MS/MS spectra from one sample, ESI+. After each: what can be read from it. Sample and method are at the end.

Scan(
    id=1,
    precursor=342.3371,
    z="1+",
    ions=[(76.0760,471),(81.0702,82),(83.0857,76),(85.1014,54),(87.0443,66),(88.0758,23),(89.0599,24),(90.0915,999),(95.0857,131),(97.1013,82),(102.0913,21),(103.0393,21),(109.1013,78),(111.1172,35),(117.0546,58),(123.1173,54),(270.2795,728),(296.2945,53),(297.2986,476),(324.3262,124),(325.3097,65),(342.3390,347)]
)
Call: [M+H]+ of C21H43NO2; probably CCCCCCCCCCCCCCCCC(=O)OCC(C)(C)N or a near isomer. Class: Fatty Acyls. Confidence 0.72. RT = 696 s.
Assigned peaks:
  342.3390 precursor
  325.3097 C21H41O2+ loss of NH3
  324.3262 C21H42NO+ loss of H2O
  296.2945 C19H38NO+ loss of C2H6O
  270.2795 C17H36NO+ loss of C4H8O
  123.1173 C9H15+
  109.1013 C8H13+
  97.1013 C7H13+
  95.0857 C7H11+
  90.0915 C4H12NO+
  87.0443 C4H7O2+
  85.1014 C6H13+
  83.0857 C6H11+
  81.0702 C6H9+
  76.0760 C3H10NO+

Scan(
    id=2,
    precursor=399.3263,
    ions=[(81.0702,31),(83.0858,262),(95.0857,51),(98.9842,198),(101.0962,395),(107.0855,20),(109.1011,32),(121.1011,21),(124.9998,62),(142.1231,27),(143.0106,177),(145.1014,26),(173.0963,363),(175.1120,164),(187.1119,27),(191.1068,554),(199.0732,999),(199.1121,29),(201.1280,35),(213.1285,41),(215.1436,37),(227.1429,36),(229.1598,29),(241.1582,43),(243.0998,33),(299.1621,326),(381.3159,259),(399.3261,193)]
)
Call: Tentative composition C27H43O2+. Confidence 0.70. RT = 711 s.
Assigned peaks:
  399.3261 precursor
  381.3159 C27H41O+ loss of H2O
  241.1582 C17H21O+
  213.1285 C15H17O+
  191.1068 C12H15O2+
  175.1120 C12H15O+
  173.0963 C12H13O+
  101.0962 C6H13O+
  95.0857 C7H11+
  83.0858 C6H11+
Ranked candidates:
  CC1=C(C=CC2=CCCC3(C)C2CCC3C(C)CCCC(C)C)CC(O)CC1=O as [M+H]+, p=4%
  5alpha,8alpha-epidioxycholest-6-en-3beta-ol, CC(C)CCCC(C)C1CCC2C1(C)CCC1C23C=CC2(CC(O)CCC12C)OO3 as [M+H-H2O]+, p=4%
  CC(C)CCCC(C)C1CCC2C3C=CC4=CC(=O)CC(O)C4(C)C3CCC12C as [M+H]+, p=3%
  other, p=89%

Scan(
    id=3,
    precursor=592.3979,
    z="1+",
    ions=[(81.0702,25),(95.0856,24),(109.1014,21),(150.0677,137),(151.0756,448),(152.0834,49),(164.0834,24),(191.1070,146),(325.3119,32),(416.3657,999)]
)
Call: Precursor loses C6H8O6 to 416.3657. Tentative formulas, best first: C30H59NO8P+ (94% of fragment height). The first would be C30H58NO8P as [M+H]+. Assuming C30H59NO8P+: fragment formulas: 191.1070 C12H15O2+, 151.0756 C9H11O2+. RT = 715 s

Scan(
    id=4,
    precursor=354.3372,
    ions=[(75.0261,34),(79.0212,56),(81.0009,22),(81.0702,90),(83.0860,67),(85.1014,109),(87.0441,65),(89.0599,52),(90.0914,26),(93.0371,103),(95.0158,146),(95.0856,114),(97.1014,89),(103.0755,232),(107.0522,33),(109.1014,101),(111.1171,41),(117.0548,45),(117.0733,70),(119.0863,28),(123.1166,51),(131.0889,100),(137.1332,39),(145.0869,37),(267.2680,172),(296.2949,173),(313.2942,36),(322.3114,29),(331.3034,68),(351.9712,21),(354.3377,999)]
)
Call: Tentative composition C22H44NO2+. This ion alone may not settle the call. Confidence 0.87. RT = 720 s.
Assigned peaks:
  354.3377 precursor
  322.3114 C21H40NO+ loss of CH4O
  296.2949 C19H38NO+ loss of C3H6O
  267.2680 C18H35O+ loss of C4H9NO
  137.1332 C10H17+
  123.1166 C9H15+
  119.0863 C9H11+
  111.1171 C8H15+
  109.1014 C8H13+
  103.0755 C5H11O2+
  97.1014 C7H13+
  95.0856 C7H11+
  90.0914 C4H12NO+
  87.0441 C4H7O2+
  85.1014 C6H13+
  83.0860 C6H11+
  81.0702 C6H9+

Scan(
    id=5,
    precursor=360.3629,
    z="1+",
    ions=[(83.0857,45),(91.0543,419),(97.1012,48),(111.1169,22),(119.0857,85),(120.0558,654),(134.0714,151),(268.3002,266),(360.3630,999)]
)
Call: Tentative composition C25H46N+. RT = 727 s

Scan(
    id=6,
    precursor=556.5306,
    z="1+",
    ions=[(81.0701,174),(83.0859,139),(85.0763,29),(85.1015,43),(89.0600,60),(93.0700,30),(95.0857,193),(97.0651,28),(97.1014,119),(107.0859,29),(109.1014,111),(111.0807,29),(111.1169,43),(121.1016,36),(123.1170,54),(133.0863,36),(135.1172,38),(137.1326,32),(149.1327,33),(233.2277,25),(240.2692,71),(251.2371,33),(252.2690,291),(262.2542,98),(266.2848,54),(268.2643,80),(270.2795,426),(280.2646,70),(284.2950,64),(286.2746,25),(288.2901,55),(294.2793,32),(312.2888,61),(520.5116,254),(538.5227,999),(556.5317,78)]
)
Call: Composition C34H70NO4+; not identified further. Class: Sphingolipids. Confidence 1.00. RT = 766 s.
Assigned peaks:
  556.5317 precursor
  288.2901 C17H38NO2+
  284.2950 C18H38NO+
  280.2646 C18H34NO+
  270.2795 C17H36NO+
  268.2643 C17H34NO+
  266.2848 C18H36N+
  262.2542 C18H32N+
  252.2690 C17H34N+
  240.2692 C16H34N+
  123.1170 C9H15+
  111.1169 C8H15+
  109.1014 C8H13+
  97.1014 C7H13+
  95.0857 C7H11+
  85.1015 C6H13+
  83.0859 C6H11+
  81.0701 C6H9+

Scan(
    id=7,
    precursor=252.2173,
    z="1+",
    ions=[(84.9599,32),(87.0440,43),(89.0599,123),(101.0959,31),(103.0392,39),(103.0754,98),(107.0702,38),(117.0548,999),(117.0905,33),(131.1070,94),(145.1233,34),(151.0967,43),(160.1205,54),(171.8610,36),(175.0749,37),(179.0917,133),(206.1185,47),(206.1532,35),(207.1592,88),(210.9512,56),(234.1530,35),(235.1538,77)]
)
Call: Tentative composition C12H30NO4+. Confidence 0.53. RT = 876 s.
Assigned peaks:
  207.1592 C10H23O4+ loss of C2H7N
  151.0967 C6H15O4+
  131.1070 C7H15O2+
  117.0548 C5H9O3+
  103.0754 C5H11O2+
  89.0599 C4H9O2+
  87.0440 C4H7O2+

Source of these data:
Source given for the study: environmental samples
Mass spectrometer: Q Exactive
Material: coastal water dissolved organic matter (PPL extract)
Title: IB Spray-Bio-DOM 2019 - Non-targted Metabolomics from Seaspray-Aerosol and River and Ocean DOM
